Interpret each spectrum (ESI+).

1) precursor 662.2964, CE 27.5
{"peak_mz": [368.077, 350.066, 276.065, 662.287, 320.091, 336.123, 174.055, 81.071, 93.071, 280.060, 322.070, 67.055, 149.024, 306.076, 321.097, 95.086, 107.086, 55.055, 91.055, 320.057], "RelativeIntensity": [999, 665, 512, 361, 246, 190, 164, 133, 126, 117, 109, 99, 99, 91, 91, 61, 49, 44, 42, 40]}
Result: By mass alone: 95.086 C7H11+, 93.071 C7H9+. Candidate ion formulas, none certain: C37H44NO10+ 0.49. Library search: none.

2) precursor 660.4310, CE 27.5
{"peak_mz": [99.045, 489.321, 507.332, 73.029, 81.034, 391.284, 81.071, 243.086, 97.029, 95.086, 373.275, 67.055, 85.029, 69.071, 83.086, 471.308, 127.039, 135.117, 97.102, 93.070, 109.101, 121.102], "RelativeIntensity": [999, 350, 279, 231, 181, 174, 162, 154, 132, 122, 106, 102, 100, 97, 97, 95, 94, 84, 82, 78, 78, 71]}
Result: By mass alone: 135.117 C10H15+, 127.039 C6H7O3+, 121.102 C9H13+, 109.101 C8H13+, 99.045 C5H7O2+, 97.102 C7H13+, 97.029 C5H5O2+, 95.086 C7H11+, 93.070 C7H9+, 85.029 C4H5O2+, 83.086 C6H11+, 81.071 C6H9+, 81.034 C5H5O+. No formula scored well. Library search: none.

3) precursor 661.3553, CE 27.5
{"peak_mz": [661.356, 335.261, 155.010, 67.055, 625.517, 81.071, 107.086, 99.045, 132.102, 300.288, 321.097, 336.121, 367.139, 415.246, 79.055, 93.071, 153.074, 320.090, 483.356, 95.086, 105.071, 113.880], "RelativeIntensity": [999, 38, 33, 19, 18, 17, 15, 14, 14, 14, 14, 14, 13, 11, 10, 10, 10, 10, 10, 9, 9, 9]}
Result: By mass alone: 132.102 C6H14NO2+, 107.086 C8H11+, 105.071 C8H9+, 99.045 C5H7O2+, 95.086 C7H11+, 93.071 C7H9+, 81.071 C6H9+, 79.055 C6H7+. No formula scored well. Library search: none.

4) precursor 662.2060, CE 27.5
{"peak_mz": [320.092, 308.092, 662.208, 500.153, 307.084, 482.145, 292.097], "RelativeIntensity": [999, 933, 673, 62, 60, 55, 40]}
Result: Candidate ion formulas, none certain: C31H36NO15+ 0.17. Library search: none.

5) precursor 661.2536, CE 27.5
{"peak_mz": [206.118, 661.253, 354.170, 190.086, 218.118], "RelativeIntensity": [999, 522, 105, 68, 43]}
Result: Candidate ion formulas, none certain: C39H37N2O8+ 0.15. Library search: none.

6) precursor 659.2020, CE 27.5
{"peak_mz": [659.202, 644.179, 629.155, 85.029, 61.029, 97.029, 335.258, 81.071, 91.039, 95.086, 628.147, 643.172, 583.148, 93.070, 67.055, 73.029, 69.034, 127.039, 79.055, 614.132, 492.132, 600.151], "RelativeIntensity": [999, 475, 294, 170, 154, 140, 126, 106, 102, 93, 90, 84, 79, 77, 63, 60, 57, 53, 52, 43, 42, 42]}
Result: Candidate ion formulas, none certain: C25H39O20+ 0.69. Top candidate: [M+H]+ of C25H38O20. If C25H39O20+: assigned ions: 643.172 C24H35O20+, 629.155 C23H33O20+, 583.148 C22H31O18+, 127.039 C6H7O3+, 97.029 C5H5O2+, 95.086 C7H11+, 93.070 C7H9+, 91.039 C3H7O3+, 85.029 C4H5O2+, 81.071 C6H9+, 79.055 C6H7+, 73.029 C3H5O2+, 69.034 C4H5O+, 67.055 C5H7+, 61.029 C2H5O2+. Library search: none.

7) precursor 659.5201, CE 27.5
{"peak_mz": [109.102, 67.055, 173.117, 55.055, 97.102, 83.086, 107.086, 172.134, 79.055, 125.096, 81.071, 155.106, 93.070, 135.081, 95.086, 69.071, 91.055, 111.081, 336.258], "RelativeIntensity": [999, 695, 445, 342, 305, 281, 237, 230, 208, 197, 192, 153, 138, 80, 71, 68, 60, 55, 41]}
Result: By mass alone: 173.117 C9H17O3+, 172.134 C9H18NO2+, 155.106 C9H15O2+, 135.081 C9H11O+, 125.096 C8H13O+, 111.081 C7H11O+, 109.102 C8H13+, 107.086 C8H11+, 97.102 C7H13+, 95.086 C7H11+, 93.070 C7H9+, 91.055 C7H7+, 83.086 C6H11+, 81.071 C6H9+, 79.055 C6H7+. No formula scored well. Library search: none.

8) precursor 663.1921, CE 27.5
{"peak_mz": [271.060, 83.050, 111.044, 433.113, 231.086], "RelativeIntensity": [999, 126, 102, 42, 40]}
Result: Tentatively CC(=O)OC1C(OCC2OC(Oc3cc(O)c4c(=O)cc(-c5ccc(O)cc5)oc4c3)C(O)C(O)C2O)OC(C)C(O)C1OC(C)=O or a related isomer (C31H34O16, [M+H]+). Class: Flavonoids. Confidence 0.52.
Fragment ions: 433.113 = C21H21O10+; 271.060 = C15H11O5+; 231.086 = C10H15O6+; 111.044 = C6H7O2+; 83.050 = C5H7O+

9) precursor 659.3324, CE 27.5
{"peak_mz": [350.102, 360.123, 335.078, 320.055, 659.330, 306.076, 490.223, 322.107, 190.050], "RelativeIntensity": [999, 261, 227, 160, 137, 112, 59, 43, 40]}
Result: Candidate ion formulas, none certain: C38H47N2O8+ 0.16. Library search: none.

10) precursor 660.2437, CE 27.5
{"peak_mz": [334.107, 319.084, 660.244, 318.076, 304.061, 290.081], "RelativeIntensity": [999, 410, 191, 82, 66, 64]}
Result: Candidate ion formulas, none certain: C36H38NO11+ 0.56. If C36H38NO11+: main product ions: 334.107 C20H16NO4+, 318.076 C19H12NO4+, 304.061 C18H10NO4+, 290.081 C18H12NO3+. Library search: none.

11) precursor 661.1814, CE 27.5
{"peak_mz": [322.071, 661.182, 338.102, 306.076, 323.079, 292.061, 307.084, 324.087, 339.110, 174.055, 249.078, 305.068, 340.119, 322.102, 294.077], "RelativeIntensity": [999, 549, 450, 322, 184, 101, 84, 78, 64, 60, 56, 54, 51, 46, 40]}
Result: Tentative composition C37H29N2O10+. Confidence 0.77.
Fragment ions: 661.182 = C37H29N2O10+ precursor; 340.119 = C19H18NO5+; 338.102 = C19H16NO5+; 324.087 = C18H14NO5+; 323.079 = C18H13NO5+•; 322.071 = C18H12NO5+; 306.076 = C18H12NO4+; 294.077 = C17H12NO4+; 292.061 = C17H10NO4+; 174.055 = C10H8NO2+

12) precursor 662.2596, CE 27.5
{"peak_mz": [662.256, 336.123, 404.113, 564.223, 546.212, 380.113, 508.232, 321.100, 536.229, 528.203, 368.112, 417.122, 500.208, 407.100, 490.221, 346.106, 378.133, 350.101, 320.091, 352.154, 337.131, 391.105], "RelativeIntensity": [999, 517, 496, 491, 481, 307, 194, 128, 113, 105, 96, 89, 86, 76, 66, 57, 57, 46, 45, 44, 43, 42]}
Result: Precursor loses C6H10O5 to 500.208. Candidate ion formulas, none certain: C36H40NO11+ 0.51. If C36H40NO11+: peaks explained: 564.223 C31H34NO9+, 546.212 C31H32NO8+, 536.229 C30H34NO8+, 528.203 C31H30NO7+, 508.232 C29H34NO7+, 500.208 C30H30NO6+, 490.221 C29H32NO6+, 404.113 C23H18NO6+, 380.113 C21H18NO6+, 378.133 C22H20NO5+, 368.112 C20H18NO6+, 352.154 C21H22NO4+, 350.101 C20H16NO5+, 346.106 C21H16NO4+, 336.123 C20H18NO4+, 320.091 C19H14NO4+. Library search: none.

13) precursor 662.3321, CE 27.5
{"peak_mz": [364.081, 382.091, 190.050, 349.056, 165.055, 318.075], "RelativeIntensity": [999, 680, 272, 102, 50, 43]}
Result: Candidate ion formulas, none certain: C38H48NO9+ 0.37. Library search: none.

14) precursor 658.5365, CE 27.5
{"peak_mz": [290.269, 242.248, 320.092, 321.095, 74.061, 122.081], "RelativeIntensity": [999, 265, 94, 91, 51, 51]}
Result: Candidate ion formulas, none certain: C36H72N3O7+ 0.64. If C36H72N3O7+: peaks explained: 290.269 C16H36NO3+, 242.248 C15H32NO+, 122.081 C4H12NO3+, 74.061 C3H8NO+. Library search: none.

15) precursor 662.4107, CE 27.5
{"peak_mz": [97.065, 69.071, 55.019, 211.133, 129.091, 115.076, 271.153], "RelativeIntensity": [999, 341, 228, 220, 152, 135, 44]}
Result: By mass alone: 129.091 C7H13O2+, 115.076 C6H11O2+, 97.065 C6H9O+. No formula scored well. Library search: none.

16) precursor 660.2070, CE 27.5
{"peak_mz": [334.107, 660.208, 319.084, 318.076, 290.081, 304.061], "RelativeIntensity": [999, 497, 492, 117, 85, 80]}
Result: Candidate ion formulas, none certain: C35H34NO12+ 0.53. If C35H34NO12+: peaks explained: 334.107 C20H16NO4+, 318.076 C19H12NO4+, 304.061 C18H10NO4+, 290.081 C18H12NO3+. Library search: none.

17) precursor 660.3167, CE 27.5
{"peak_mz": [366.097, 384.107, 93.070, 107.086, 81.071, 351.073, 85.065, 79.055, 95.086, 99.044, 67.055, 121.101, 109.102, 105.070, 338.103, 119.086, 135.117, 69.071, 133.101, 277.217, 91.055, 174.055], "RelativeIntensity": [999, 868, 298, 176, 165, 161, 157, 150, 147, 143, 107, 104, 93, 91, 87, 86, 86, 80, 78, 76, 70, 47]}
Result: By mass alone: 135.117 C10H15+, 133.101 C10H13+, 121.101 C9H13+, 119.086 C9H11+, 109.102 C8H13+, 107.086 C8H11+, 105.070 C8H9+, 99.044 C5H7O2+, 95.086 C7H11+, 93.070 C7H9+, 91.055 C7H7+, 85.065 C5H9O+, 81.071 C6H9+, 79.055 C6H7+, 67.055 C5H7+. Candidate ion formulas, none certain: C38H46NO9+ 0.38. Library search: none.

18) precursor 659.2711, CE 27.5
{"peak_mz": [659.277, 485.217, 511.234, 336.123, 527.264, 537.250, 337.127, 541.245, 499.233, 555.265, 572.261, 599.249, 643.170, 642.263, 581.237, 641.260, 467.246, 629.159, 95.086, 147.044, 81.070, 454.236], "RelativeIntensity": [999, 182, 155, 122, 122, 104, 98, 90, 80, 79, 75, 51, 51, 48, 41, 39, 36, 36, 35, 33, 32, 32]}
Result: Precursor loses H2O to 641.260, C2H4O2 to 599.249. Candidate ion formulas, none certain: C29H48NaO13S+ 0.57; C35H39N4O9+ 0.11. Top candidate: [M+Na]+ of C29H48O13S. If C29H48NaO13S+: fragment formulas: 641.260 C29H46NaO12S+, 599.249 C27H44NaO11S+, 581.237 C27H42NaO10S+, 555.265 C28H43O9S+, 541.245 C25H42NaO9S+, 511.234 C24H40NaO8S+, 147.044 C9H7O2+, 95.086 C7H11+, 81.070 C6H9+. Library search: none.

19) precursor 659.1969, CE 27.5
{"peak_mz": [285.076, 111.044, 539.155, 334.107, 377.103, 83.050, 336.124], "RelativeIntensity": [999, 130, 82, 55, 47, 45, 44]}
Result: C32H35O15+; most likely C32H34O15 as [M+H]+. No structure assigned. Class: Flavonoids. Confidence 0.79.
Fragment ions: 539.155 = C28H27O11+; 377.103 = C22H17O6+; 285.076 = C16H13O5+; 111.044 = C6H7O2+; 83.050 = C5H7O+

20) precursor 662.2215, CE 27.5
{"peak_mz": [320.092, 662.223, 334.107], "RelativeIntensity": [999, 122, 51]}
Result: Candidate ion formulas, none certain: C35H36NO12+ 0.09. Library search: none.

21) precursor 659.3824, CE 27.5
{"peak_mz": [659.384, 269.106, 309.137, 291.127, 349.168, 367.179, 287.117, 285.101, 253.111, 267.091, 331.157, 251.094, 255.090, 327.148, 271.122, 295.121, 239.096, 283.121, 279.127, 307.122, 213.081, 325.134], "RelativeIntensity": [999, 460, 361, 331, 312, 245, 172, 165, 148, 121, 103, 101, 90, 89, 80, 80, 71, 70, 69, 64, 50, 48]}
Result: Candidate ion formulas, none certain: C34H59O10S+ 0.62. Top candidate: [M+H]+ of C34H58O10S. If C34H59O10S+: fragments: 367.179 C16H31O7S+, 349.168 C16H29O6S+, 331.157 C16H27O5S+, 327.148 C13H27O7S+, 309.137 C13H25O6S+, 307.122 C13H23O6S+, 295.121 C12H23O6S+, 291.127 C13H23O5S+, 287.117 C10H23O7S+, 285.101 C10H21O7S+, 283.121 C11H23O6S+, 279.127 C12H23O5S+, 271.122 C10H23O6S+, 269.106 C10H21O6S+, 267.091 C10H19O6S+, 255.090 C9H19O6S+, 253.111 C10H21O5S+, 251.094 C10H19O5S+, 239.096 C9H19O5S+. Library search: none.

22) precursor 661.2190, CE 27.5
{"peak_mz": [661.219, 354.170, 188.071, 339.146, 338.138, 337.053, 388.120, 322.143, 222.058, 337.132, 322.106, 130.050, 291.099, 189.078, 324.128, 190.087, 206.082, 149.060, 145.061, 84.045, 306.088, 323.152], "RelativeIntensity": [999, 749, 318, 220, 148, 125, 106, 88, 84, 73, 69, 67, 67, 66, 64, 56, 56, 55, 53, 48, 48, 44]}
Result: By mass alone: 145.061 C5H9N2O3+, 130.050 C5H8NO3+, 84.045 C4H6NO+. No formula scored well. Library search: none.

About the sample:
Species named by the depositors: Coptis chinensis
Acquired on: Q Exactive
Study: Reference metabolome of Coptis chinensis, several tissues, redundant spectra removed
